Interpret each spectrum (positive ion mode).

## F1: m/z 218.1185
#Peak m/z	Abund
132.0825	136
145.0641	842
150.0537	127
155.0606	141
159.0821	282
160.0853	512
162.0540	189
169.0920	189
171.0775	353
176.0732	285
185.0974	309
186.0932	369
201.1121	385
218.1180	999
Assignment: Precursor loses CH4O to 186.0932. Ion formula C13H16NO2+; adduct and structure open. A better scan would help confirm this. Observed at 4.4 min.

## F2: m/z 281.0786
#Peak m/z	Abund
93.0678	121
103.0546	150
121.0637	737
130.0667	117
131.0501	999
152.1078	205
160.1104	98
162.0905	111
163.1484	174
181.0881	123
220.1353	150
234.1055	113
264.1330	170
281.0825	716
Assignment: By mass alone: 103.0546 C8H7+. Observed at 4.5 min.

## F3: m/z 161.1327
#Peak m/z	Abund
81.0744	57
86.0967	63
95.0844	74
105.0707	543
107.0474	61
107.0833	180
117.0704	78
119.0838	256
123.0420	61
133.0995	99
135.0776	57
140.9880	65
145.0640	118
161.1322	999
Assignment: Precursor loses C4H8 to 105.0707. By mass alone: 117.0704 C9H9+. Observed at 4.5 min.

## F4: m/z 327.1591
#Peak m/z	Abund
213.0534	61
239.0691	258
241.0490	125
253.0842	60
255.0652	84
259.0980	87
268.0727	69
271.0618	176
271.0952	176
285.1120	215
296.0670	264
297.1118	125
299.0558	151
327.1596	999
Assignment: Precursor loses C3H6 to 285.1120. Ion formula C20H23O4+; adduct and structure open. A better scan would help confirm this. Observed at 4.5 min.

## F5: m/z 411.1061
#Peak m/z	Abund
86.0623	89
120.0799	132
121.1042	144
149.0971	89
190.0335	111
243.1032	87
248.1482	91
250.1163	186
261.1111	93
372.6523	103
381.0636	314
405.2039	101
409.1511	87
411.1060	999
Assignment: No annotation. Observed at 4.6 min.

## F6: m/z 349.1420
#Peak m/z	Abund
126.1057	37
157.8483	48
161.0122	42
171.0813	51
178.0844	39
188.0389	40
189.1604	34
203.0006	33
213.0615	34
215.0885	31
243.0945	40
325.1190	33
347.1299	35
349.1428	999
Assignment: Ion formula C20H22NaO4+; adduct and structure open. Another ion of the same compound would help confirm this. Observed at 4.6 min.

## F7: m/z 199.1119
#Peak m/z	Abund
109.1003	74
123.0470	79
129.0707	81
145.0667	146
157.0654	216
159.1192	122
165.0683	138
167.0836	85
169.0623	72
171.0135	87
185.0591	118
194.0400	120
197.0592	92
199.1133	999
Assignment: Precursor loses C3H6 to 157.0654. Observed at 4.6 min.

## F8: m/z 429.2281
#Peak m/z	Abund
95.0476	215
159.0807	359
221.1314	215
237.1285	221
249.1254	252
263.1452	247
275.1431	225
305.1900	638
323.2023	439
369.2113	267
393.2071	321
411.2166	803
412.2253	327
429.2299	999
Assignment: Precursor loses H2O to 411.2166, 2 H2O to 393.2071. Best ion formula, uncertain: C25H33O6+. Observed at 4.6 min.

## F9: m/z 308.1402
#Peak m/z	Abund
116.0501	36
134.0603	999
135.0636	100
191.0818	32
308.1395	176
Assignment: Ion C18H18N3O2+, likely [M+H]+ of C18H17N3O2; structure open. Confidence 0.85. Observed at 4.6 min.
Ranked candidates for C18H17N3O2 [M+H]+: CNc1ccccc1C(=O)NCC(=O)c1c[nH]c2ccccc12 (in silico), p=0.14; Anitrazafen, COc1ccc(-c2nnc(C)nc2-c2ccc(OC)cc2)cc1, p=0.06; something else, p=0.80

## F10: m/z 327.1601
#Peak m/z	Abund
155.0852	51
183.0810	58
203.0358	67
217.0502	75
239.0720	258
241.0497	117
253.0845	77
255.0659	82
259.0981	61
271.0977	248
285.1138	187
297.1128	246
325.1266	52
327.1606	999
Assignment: Precursor loses C3H6 to 285.1138, C4H8 to 271.0977, C5H8 to 259.0981. Ion C20H23O4+, likely [M+H]+ of C20H22O4; structure open. Confidence 0.99. Observed at 4.6 min.
Ranked candidates for C20H22O4 [M+H]+: Dentatin, C=CC(C)(C)c1c2c(c(OC)c3ccc(=O)oc13)C=CC(C)(C)O2, p=0.29; C=CC(C)(C)c1c(OC)c2c(c3ccc(=O)oc13)OC(C)(C)C=C2, p=0.17; something else, p=0.54

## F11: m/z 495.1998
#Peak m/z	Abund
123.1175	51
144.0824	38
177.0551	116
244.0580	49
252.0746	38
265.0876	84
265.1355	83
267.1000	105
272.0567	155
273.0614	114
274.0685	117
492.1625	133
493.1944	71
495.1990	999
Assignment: Best ion formula, uncertain: C26H32NaO8+. A better scan would help confirm this. Observed at 4.6 min.

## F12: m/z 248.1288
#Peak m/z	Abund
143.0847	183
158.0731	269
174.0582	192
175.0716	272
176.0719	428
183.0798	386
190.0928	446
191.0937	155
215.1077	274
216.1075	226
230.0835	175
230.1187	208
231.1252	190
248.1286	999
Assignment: Precursor loses H2O to 230.1187. Best ion formula, uncertain: C14H18NO3+. Observed at 4.6 min.

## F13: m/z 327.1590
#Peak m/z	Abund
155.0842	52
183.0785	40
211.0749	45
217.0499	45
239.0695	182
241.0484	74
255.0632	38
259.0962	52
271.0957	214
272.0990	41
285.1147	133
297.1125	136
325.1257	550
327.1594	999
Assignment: Precursor loses C4H8 to 271.0957. Best ion formula, uncertain: C20H23O4+. A better scan would help confirm this. Observed at 4.7 min.

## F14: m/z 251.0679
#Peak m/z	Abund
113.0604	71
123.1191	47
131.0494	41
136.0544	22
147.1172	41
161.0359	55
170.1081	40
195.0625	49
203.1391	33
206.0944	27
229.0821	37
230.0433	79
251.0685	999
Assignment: Ion formula C14H12NaO3+; adduct and structure open. Another ion of the same compound would help confirm this. Observed at 4.7 min.

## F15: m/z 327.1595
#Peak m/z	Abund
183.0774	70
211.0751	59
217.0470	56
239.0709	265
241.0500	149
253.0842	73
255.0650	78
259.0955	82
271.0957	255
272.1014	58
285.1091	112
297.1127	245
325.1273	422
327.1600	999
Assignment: Precursor loses C4H8 to 271.0957. Ion C20H23O4+, likely [M+H]+ of C20H22O4; structure open. Confidence 0.96. Observed at 4.7 min.
Ranked candidates for C20H22O4 [M+H]+: Dentatin, C=CC(C)(C)c1c2c(c(OC)c3ccc(=O)oc13)C=CC(C)(C)O2, p=0.29; C=CC(C)(C)c1c(OC)c2c(c3ccc(=O)oc13)OC(C)(C)C=C2, p=0.17; something else, p=0.54

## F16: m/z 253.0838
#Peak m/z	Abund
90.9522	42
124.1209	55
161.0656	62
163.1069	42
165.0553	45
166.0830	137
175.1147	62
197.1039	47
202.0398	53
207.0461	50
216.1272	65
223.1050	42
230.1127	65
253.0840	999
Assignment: Best ion formula, uncertain: C14H14NaO3+. Another ion of the same compound would help confirm this. Observed at 4.7 min.

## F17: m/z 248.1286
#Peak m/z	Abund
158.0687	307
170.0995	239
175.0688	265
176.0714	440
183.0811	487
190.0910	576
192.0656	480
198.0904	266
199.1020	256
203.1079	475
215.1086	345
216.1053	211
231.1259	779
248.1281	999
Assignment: Precursor loses CH3NO to 203.1079, C4H8 to 192.0656. Ion formula C14H18NO3+; adduct and structure open. A better scan would help confirm this. Observed at 4.8 min.

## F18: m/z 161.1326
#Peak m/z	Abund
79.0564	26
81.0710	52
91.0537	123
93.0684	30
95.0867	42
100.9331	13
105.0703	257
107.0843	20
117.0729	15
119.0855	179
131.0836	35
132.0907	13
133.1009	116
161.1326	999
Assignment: Precursor loses C2H4 to 133.1009, C3H6 to 119.0855, C4H8 to 105.0703. Ion formula C12H17+; adduct and structure open. A better scan would help confirm this. Confidence 0.98. Observed at 4.8 min.

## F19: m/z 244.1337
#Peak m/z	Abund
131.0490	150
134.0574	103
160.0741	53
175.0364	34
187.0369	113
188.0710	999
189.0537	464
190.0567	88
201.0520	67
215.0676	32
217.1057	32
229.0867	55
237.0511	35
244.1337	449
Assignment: Precursor loses C4H8 to 188.0710. Ion C15H18NO2+, likely [M+H]+ of C15H17NO2; structure open. A better scan would help confirm this. Confidence 0.92. Observed at 4.8 min.
Ranked candidates for C15H17NO2 [M+H]+: Cn1c(=O)c2c(c3ccccc31)OC(C)(C)CC2, p=0.18; something else, p=0.82

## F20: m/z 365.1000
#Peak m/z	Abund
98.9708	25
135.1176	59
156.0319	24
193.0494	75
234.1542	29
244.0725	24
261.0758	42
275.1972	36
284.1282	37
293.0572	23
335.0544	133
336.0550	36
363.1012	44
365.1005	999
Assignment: Ion C19H18NaO6+, likely [M+Na]+ of C19H18O6; structure open. Observed at 4.9 min.

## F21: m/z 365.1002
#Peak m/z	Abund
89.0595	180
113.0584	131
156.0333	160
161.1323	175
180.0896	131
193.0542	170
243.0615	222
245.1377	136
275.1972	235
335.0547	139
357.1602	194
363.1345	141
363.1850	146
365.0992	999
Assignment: Best ion formula, uncertain: C19H18NaO6+. A better scan would help confirm this. Observed at 5.0 min.

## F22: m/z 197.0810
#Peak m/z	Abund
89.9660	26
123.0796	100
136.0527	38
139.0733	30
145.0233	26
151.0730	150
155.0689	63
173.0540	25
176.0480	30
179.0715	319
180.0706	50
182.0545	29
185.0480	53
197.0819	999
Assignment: Precursor loses H2O to 179.0715, C2H2O3 to 123.0796. Ion C10H13O4+, likely [M+H]+ of C10H12O4; structure open. Observed at 5.0 min.

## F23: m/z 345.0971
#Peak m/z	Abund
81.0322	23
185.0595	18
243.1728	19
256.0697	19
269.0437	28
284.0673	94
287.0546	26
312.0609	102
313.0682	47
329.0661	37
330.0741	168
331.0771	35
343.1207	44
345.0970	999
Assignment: Ion C18H17O7+, likely [M+H]+ of C18H16O7; structure open. A better scan would help confirm this. Confidence 0.78. Observed at 5.0 min.
Ranked candidates for C18H16O7 [M+H]+: Cirsilineol, COc1cc(-c2cc(=O)c3c(O)c(OC)c(OC)cc3o2)ccc1O, p=0.10; Eupatorin, COc1ccc(-c2cc(=O)c3c(O)c(OC)c(OC)cc3o2)cc1O, p=0.07; something else, p=0.83

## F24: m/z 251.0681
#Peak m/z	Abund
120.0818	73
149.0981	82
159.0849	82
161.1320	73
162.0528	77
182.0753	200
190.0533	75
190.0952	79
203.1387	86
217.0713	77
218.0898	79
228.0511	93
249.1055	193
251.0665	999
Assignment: Unknown. Observed at 5.0 min.

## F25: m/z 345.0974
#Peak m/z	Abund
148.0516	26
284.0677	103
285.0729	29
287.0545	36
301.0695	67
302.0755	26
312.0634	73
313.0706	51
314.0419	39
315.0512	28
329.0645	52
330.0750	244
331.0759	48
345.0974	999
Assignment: Precursor loses CH4O to 313.0706. Ion C18H17O7+, likely [M+H]+ of C18H16O7; structure open. Confidence 0.96. Observed at 5.0 min.
Ranked candidates for C18H16O7 [M+H]+: Cirsilineol, COc1cc(-c2cc(=O)c3c(O)c(OC)c(OC)cc3o2)ccc1O, p=0.50; Eupatorin, COc1ccc(-c2cc(=O)c3c(O)c(OC)c(OC)cc3o2)cc1O, p=0.31; something else, p=0.19

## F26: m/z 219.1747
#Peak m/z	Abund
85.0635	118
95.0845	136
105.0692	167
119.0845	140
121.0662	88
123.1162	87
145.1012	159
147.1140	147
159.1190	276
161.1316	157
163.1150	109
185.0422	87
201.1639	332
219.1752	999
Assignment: Precursor loses H2O to 201.1639. Ion formula C15H23O+; adduct and structure open. Observed at 5.0 min.

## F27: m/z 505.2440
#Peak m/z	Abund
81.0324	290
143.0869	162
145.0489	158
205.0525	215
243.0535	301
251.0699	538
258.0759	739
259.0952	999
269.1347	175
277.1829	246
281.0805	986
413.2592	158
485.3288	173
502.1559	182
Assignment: Best ion formula, uncertain: C27H37O9+. A better scan would help confirm this. Some main peaks are unassigned, so the spectrum may be mixed. Observed at 5.1 min.

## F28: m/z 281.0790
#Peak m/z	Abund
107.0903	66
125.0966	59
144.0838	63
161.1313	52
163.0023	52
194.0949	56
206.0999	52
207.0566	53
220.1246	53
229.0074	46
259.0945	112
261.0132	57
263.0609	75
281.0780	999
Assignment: Best ion formula, uncertain: C15H14NaO4+. A better scan would help confirm this. Observed at 5.1 min.

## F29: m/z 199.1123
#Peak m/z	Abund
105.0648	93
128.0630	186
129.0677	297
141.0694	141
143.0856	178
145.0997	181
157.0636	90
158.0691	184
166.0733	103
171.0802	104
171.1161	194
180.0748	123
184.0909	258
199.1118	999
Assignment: Precursor loses C2H4 to 171.0802. Best ion formula, uncertain: C14H15O+. Observed at 5.1 min.

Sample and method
Sample origin: Citrus sinensis
MS platform: maXis 4G
Preparation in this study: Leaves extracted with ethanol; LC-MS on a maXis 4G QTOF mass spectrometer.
Extract: ethanol
Material: leaf
Method: maXis 4G LC-MS
Data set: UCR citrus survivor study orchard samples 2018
